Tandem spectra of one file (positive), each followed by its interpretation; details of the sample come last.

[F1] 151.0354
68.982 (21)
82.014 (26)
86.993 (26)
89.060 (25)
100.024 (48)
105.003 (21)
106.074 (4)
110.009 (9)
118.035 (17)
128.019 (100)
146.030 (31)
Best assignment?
Likely magnesium adduct ion: MgC5H7N2O2+. (p = 0.79). RT 307 s.

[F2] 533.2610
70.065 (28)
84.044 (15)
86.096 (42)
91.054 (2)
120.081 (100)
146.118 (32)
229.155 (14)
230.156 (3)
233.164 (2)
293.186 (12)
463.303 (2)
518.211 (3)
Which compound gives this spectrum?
Low-mass fragments fit 146.118 C7H16NO2+, 120.081 C8H10N+, 86.096 C5H12N+, 84.044 C4H6NO+, 70.065 C4H8N+. Often a marker: 120.081 (phenylalanine immonium), 86.096 (leucine or isoleucine immonium), 84.044 (glutamate or glutamine fragment); isomers are possible. Formula candidates: C26H37N4O8+ (score 0.39, explains 85%). RT 307 s.

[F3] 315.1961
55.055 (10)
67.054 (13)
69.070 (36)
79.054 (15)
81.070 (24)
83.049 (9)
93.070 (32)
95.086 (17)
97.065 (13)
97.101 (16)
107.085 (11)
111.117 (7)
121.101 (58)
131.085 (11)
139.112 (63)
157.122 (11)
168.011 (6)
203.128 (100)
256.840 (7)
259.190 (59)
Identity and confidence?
Fragments: 139.112 C9H15O+, 121.101 C9H13+, 69.070 C5H9+. The ion is C20H27O3+. (p = 0.98). RT 310 s.

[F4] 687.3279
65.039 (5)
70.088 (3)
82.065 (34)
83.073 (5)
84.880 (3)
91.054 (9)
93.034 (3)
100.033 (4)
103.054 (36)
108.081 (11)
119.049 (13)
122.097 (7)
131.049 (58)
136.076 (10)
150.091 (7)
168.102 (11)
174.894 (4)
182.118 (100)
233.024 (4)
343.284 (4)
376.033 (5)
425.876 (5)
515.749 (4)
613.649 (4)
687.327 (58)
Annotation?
Low-mass fragments fit 136.076 C8H10NO+, 108.081 C7H10N+, 103.054 C8H7+, 91.054 C7H7+, 82.065 C5H8N+. Formula candidates: C39H47N2O9+ (score 0.17, explains 85%). RT 313 s.

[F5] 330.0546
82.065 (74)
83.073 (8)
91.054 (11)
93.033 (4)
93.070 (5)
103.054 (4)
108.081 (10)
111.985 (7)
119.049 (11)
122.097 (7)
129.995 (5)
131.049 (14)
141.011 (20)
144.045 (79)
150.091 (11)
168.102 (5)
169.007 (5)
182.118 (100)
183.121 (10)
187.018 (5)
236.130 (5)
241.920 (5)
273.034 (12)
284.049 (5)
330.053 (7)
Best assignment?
Tentative composition C15H12N3O4S+. This scan alone may not settle the call. RT 314 s.

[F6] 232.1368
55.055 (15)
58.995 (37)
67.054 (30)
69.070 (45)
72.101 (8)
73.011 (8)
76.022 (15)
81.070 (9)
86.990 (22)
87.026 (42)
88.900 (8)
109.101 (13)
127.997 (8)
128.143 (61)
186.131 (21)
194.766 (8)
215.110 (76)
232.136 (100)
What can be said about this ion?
Precursor loses NH3 to 215.110, CH2O2 to 186.131. [M+H]+ of C11H21NO2S; best candidate, uncertain: 2-heptyl-1,3-thiazolidine-4-carboxylic acid, CCCCCCCC1NC(C(=O)O)CS1. Likely class: Carboxylic acids and derivatives. (p = 0.69). RT 317 s.
Candidates for C11H21NO2S [M+H]+, with the chance of each: 2-heptyl-1,3-thiazolidine-4-carboxylic acid, CCCCCCCC1NC(C(=O)O)CS1, p=0.69 | 2-heptan-3-yl-1,3-thiazolidine-4-carboxylic acid, CCCCC(CC)C1NC(C(=O)O)CS1, p=0.03 | other, p=0.28

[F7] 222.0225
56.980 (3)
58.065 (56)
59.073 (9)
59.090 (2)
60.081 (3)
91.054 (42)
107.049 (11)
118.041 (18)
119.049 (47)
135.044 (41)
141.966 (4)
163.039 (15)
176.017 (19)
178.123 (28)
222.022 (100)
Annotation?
Precursor loses CH2O2 to 176.017. Assigned ions: 119.049 C8H7O+, 91.054 C7H7+. Ion C10H8NO3S+, likely [M+H]+ of C10H7NO3S; structure open. (p = 0.73). RT 317 s.
Candidates for C10H7NO3S [M+H]+, with the chance of each: 4-(4-hydroxyphenyl)-1,3-thiazole-2-carboxylic acid, O=C(O)c1nc(-c2ccc(O)cc2)cs1, p=0.07 | Aeruginoic acid, O=C(O)c1csc(-c2ccccc2O)n1, p=0.05 | other, p=0.88

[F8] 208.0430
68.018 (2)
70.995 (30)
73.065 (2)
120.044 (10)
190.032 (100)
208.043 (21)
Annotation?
Precursor loses H2O to 190.032. Ion C10H10NO2S+, likely [M+H]+ of C10H9NO2S; structure open. (p = 0.89). RT 325 s.
Candidates for C10H9NO2S [M+H]+, with the chance of each: Aeruginol, OCc1csc(-c2ccccc2O)n1, p=0.07 | 4-[4-(hydroxymethyl)-1,3-thiazol-2-yl]phenol, OCc1csc(-c2ccc(O)cc2)n1, p=0.03 | other, p=0.90

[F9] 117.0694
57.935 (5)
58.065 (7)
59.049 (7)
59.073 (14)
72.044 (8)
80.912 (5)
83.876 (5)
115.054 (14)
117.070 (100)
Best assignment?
Tentative composition C9H9+. May be an in-source fragment. RT 327 s.

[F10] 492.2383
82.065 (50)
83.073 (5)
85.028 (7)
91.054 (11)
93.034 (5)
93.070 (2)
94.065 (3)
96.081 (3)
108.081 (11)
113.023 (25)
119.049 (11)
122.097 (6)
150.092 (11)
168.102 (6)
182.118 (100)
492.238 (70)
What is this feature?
Low-mass fragments fit 150.092 C9H12NO+, 113.023 C5H5O3+, 108.081 C7H10N+, 91.054 C7H7+, 82.065 C5H8N+. Formula candidates: C29H34NO6+ (score 0.83, explains 96%). RT 342 s.

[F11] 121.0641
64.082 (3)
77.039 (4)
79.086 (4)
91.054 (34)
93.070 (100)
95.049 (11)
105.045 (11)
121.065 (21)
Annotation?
Precursor loses CO to 93.070, CH2O to 91.054. Low-mass fragments fit 105.045 C6H5N2+, 95.049 C6H7O+, 93.070 C7H9+, 91.054 C7H7+. Often a marker: 91.054 (benzyl or tropylium); isomers are possible. RT 359 s.

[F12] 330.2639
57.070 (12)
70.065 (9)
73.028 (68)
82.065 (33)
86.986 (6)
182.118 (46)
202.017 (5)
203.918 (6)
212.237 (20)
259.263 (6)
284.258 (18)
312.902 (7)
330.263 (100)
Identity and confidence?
Precursor loses CH2O2 to 284.258. The ion is C18H36NO4+. This scan alone may not settle the call. (p = 0.96). RT 378 s.

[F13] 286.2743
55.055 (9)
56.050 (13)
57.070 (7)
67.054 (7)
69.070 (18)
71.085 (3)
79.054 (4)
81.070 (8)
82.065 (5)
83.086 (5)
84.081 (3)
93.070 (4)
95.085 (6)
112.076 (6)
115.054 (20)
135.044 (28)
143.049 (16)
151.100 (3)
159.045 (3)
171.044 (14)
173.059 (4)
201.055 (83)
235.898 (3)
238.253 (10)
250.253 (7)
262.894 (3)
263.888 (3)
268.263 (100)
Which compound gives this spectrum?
Precursor loses H2O to 268.263. Ion C17H36NO2+, likely [M+H]+ of C17H35NO2; structure open. RT 385 s.

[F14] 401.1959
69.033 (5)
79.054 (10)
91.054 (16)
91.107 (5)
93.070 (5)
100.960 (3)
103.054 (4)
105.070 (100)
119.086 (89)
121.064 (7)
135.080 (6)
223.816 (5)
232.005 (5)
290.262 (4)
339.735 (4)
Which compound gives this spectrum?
[M+H]+ of C23H28O6; a weak lead is CCc1ccc(C2OC3COC(c4ccc(C)cc4)OC3C(C(O)CO)O2)cc1 or something close to it. (p = 0.50). RT 392 s.
Candidates for C23H28O6 [M+H]+, with the chance of each: CCc1ccc(C2OC3COC(c4ccc(C)cc4)OC3C(C(O)CO)O2)cc1, p=0.18 | CCc1ccc(C2OCC3OC(c4ccc(C)cc4)OC(C(O)CO)C3O2)cc1, p=0.13 | Cc1ccc(C2OCC3OC(c4ccc(C)c(C)c4)OC(C(O)CO)C3O2)cc1, p=0.10 | Cc1ccc(C2OC3COC(c4ccc(C)c(C)c4)OC3C(C(O)CO)O2)cc1, p=0.06 | other, p=0.53

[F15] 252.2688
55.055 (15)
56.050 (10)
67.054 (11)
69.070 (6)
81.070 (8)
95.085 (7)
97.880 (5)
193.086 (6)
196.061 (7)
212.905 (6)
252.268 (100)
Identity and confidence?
Peaks explained: 95.085 C7H11+, 81.070 C6H9+, 69.070 C5H9+, 67.054 C5H7+, 56.050 C3H6N+, 55.055 C4H7+. Ion C17H34N+, likely [M+H]+ of C17H33N; structure open. (p = 0.89). RT 408 s.
Candidates for C17H33N [M+H]+, with the chance of each: 2-methyl-6-[(E)-undec-2-enyl]piperidine, CCCCCCCCC=CCC1CCCC(C)N1, p=0.24 | C=CCCCC1CCCC(CCCCCCC)N1 (in silico), p=0.03 | other, p=0.73

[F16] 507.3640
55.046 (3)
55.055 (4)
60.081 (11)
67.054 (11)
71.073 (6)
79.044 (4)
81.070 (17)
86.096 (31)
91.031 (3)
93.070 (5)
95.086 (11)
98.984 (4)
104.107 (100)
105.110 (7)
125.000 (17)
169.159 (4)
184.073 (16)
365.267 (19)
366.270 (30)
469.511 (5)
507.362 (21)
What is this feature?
Tentatively the lipid LPC O-18:2 (C26H52NO6P, [M+H]+). What was isolated is the M+1 isotope of that ion. (p = 0.67). RT 450 s.

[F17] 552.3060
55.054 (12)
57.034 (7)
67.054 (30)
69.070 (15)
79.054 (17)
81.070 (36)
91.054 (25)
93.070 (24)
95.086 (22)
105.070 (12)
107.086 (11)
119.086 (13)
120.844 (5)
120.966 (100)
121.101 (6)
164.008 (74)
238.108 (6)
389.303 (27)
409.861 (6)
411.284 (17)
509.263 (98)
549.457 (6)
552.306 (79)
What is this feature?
The ion is C27H48NNaO7P+. (p = 0.99). RT 460 s.

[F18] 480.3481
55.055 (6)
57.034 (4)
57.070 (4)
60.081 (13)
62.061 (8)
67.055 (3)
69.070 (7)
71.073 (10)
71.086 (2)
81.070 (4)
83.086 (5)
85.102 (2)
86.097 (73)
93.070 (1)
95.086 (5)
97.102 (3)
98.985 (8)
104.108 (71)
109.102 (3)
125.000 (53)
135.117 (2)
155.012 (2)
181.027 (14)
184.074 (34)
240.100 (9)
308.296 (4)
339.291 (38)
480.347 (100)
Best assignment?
Low-mass fragments fit 104.108 C5H14NO+, 86.097 C5H12N+, 69.070 C5H9+, 62.061 C2H8NO+, 60.081 C3H10N+. Often a marker: 104.108 (choline); isomers are possible. RT 467 s.

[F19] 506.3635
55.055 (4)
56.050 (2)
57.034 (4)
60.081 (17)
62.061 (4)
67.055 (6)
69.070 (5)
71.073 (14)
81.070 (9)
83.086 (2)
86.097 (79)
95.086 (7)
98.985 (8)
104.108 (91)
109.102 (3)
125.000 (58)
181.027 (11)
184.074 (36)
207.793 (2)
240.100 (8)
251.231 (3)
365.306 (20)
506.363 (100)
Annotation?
Low-mass fragments fit 104.108 C5H14NO+, 95.086 C7H11+, 86.097 C5H12N+, 81.070 C6H9+, 60.081 C3H10N+. Often a marker: 104.108 (choline); isomers are possible. RT 471 s.

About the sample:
Species: Homo sapiens
Acquired on: Q Exactive
Run details: treatment: before Trikafta; clinical group: cystic fibrosis
Project: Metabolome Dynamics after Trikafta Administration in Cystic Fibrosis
